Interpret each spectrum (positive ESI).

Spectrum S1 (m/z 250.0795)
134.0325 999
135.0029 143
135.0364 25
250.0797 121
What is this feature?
Tentatively Deoxycytidine, N=c1ccn(C2CC(O)C(CO)O2)c(O)n1 or a related isomer (C9H13N3O4, [M+Na]+). Retention 17 s.
Ranked candidates for C9H13N3O4 [M+Na]+: Deoxycytidine, N=c1ccn(C2CC(O)C(CO)O2)c(O)n1 49%; none of these 51%
Peak formulas, by exact mass: 134.0325 C4H5N3NaO+; 250.0797 C9H13N3NaO4+ (precursor)

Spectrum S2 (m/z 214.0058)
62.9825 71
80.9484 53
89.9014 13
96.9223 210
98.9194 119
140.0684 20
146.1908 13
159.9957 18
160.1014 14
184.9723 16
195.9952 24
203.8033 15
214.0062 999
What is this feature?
Reads as inorganic or metal-containing ion. Retention 18 s.

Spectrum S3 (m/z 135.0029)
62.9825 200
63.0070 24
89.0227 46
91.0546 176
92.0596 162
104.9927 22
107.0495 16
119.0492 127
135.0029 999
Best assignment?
Losses from the precursor: CH2O to 104.9927. No formula scored well. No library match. Retention 18 s.

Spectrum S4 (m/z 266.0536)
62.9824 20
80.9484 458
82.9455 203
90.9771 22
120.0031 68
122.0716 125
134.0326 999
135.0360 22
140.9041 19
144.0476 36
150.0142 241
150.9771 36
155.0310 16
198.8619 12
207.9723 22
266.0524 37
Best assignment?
Tentatively Deoxycytidine, N=c1ccn(C2CC(O)C(CO)O2)c(O)n1 (C9H13N3O4, [M+K]+). This scan alone may not settle the call. Retention 18 s.
Ranked candidates for C9H13N3O4 [M+K]+: Deoxycytidine, N=c1ccn(C2CC(O)C(CO)O2)c(O)n1 55%; none of these 45%
Peak formulas, by exact mass: 122.0716 C6H8N3+; 266.0524 C9H13KN3O4+ (precursor)

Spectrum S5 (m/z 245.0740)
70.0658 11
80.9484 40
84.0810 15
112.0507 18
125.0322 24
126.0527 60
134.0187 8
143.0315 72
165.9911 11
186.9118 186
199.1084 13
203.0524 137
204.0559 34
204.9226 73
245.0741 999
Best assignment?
Likely formula C7H14N2O6 ([M+Na]+, ion C7H14N2NaO6+). Retention 19 s.

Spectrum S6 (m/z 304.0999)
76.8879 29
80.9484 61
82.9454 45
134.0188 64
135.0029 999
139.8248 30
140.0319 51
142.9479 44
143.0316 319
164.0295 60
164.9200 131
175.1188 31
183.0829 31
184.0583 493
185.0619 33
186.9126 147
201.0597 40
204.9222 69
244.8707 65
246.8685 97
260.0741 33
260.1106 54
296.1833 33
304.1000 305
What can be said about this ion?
Ion formula probably C10H19NNaO8+. Another ion of the same compound would help confirm this. Much of the strong signal is not assigned to this ion. Retention 19 s.

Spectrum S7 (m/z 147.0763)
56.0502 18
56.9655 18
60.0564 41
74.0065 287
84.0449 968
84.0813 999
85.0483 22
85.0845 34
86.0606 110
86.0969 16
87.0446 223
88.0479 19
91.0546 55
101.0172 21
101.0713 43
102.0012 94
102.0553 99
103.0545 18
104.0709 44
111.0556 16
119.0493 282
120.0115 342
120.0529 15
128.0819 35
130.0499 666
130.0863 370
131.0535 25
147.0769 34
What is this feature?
Likely Glutamine, NC(=O)CCC(N)C(=O)O (C5H10N2O3, [M+H]+). Retention 20 s.

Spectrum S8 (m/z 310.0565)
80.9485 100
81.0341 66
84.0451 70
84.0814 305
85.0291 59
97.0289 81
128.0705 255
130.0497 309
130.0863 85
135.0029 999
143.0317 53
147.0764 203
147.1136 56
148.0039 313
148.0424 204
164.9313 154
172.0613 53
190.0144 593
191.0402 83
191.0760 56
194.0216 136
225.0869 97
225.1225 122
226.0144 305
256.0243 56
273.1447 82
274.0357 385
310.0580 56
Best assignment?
Ion formula probably C8H17NNaO8S+. The call may need more than this one scan. Retention 21 s.
Ranked candidates for C8H17NO8S [M+Na]+: O=CC(NCCS(=O)(=O)O)C(O)C(O)C(O)CO (in silico) 12%; none of these 88%
Peak formulas, by exact mass: 81.0341 C5H5O+; 84.0451 C4H6NO+; 84.0814 C5H10N+; 85.0291 C4H5O2+; 97.0289 C5H5O2+; 128.0705 C6H10NO2+; 130.0497 C5H8NO3+; 130.0863 C6H12NO2+; 143.0317 C4H8NaO4+; 148.0039 C2H7NNaO3S+; 148.0424 C5H10NO2S+; 172.0613 C7H10NO4+; 190.0144 C4H9NNaO4S+; 310.0580 C8H17NNaO8S+ (precursor)

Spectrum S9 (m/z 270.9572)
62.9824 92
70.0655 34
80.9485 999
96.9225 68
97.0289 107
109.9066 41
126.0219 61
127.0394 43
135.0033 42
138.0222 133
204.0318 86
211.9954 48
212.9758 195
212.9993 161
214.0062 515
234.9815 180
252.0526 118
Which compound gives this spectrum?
Losses from the precursor: HCl to 234.9815. No formula scored well. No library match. Retention 21 s.

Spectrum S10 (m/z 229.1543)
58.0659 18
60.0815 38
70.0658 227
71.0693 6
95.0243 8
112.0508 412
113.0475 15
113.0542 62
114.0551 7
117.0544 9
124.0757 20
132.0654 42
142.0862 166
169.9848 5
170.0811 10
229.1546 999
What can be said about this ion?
Ion formula probably C11H21N2O3+. Retention 21 s.

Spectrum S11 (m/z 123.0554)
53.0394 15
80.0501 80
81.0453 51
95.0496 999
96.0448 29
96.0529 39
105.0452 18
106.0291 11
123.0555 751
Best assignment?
Ion formula C6H7N2O+; adduct and structure open. Retention 22 s.

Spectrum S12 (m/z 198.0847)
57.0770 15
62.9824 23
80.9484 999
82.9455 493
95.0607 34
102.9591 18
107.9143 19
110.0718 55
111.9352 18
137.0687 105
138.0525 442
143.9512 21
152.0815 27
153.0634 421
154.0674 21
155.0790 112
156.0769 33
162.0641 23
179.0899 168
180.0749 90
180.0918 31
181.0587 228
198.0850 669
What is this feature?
Best structure, with high confidence: Citrulline, NC(=O)NCCCC(N)C(=O)O (C6H13N3O3, [M+Na]+). Retention 22 s.

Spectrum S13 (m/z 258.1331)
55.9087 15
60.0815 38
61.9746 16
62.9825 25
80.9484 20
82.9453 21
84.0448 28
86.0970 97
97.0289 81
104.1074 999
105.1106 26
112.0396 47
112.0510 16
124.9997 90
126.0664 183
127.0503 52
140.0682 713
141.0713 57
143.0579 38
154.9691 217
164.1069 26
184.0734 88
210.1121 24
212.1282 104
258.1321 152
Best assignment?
Ion formula C12H20NO5+; adduct and structure open. This scan alone may not settle the call. Retention 24 s.

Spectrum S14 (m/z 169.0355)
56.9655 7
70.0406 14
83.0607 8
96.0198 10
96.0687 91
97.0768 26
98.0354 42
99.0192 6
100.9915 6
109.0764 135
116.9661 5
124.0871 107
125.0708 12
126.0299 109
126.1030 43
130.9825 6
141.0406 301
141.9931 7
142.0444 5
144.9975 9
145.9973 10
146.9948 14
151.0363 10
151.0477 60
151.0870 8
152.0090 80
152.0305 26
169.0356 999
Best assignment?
Likely Uric acid, O=c1[nH]c(=O)c2[nH]c(O)nc2[nH]1 (C5H4N4O3, [M+H]+). Likely class: Imidazopyrimidines. Retention 24 s.
Ranked candidates for C5H4N4O3 [M+H]+: Uric acid, O=c1[nH]c(=O)c2[nH]c(O)nc2[nH]1 85%; 2,4-dihydro-1H-pyrazolo[4,3-d]pyrimidine-3,5,7-trione, O=c1[nH]c(=O)c2[nH][nH]c(=O)c2[nH]1 4%; none of these 11%
Peak formulas, by exact mass: 98.0354 C3H4N3O+ (loss of C2HNO2); 126.0299 C4H4N3O2+ (loss of HNCO); 141.0406 C4H5N4O2+ (loss of CO); 169.0356 C5H5N4O3+ (precursor)

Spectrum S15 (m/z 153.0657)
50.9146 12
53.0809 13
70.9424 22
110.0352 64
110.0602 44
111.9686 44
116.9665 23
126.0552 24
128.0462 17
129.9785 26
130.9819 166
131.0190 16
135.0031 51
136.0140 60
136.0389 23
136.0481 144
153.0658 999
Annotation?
Ion formula probably C7H9N2O2+. Retention 25 s.

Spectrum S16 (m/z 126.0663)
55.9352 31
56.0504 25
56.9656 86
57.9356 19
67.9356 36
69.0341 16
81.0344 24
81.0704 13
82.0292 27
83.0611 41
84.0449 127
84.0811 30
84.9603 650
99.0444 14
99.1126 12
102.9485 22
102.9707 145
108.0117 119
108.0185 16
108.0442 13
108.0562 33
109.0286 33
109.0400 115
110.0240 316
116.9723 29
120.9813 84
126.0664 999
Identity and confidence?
Likely formula C5H7N3O ([M+H]+, ion C5H8N3O+). Retention 27 s.

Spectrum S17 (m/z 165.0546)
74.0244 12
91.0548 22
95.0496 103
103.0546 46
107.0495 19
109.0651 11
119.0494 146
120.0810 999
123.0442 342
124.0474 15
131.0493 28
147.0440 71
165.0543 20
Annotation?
Losses from the precursor: C2H2O to 123.0442, CH2O2 to 119.0494. Low-mass fragments fit 123.0442 C7H7O2+, 95.0496 C6H7O+. No formula scored well. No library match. Retention 28 s.

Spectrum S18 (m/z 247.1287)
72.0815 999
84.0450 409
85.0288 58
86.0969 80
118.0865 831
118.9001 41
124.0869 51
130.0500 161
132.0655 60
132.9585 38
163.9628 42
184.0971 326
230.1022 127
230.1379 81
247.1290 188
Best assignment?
Tentatively gamma-glutamylvaline, CC(C)C(NC(=O)CCC(N)C(=O)O)C(=O)O (C10H18N2O5, [M+H]+). Likely class: Carboxylic acids and derivatives. Retention 28 s.
Ranked candidates for C10H18N2O5 [M+H]+: gamma-glutamylvaline, CC(C)C(NC(=O)CCC(N)C(=O)O)C(=O)O 70%; 2-amino-5-[[(1S)-1-carboxybutyl]amino]-5-oxopentanoic acid, CCCC(NC(=O)CCC(N)C(=O)O)C(=O)O 4%; none of these 26%
Peak formulas, by exact mass: 72.0815 C4H10N+; 84.0450 C4H6NO+; 85.0288 C4H5O2+; 86.0969 C5H12N+; 118.0865 C5H12NO2+; 130.0500 C5H8NO3+; 132.0655 C5H10NO3+; 184.0971 C9H14NO3+ (loss of CH5NO2); 230.1022 C10H16NO5+ (loss of NH3); 247.1290 C10H19N2O5+ (precursor)

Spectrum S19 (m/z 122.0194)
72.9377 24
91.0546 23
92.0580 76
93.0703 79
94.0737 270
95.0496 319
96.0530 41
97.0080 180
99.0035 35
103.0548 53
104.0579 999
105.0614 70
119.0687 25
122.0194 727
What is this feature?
No formula scored well. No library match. Retention 28 s.

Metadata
Species: Rattus norvegicus
Acquired on: Q Exactive
Sleep: sleep deprivation
Strain: Sprague Dawley
Latitude and longitude as deposited: 42.06 N, 87.67 W
Time: time point 4
Material: blood plasma
Treatment: control diet
Extract: methanol-water methanol-water (4:1)
Method: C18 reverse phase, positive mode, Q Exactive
Study: ONR Primary - Stool and Plasma
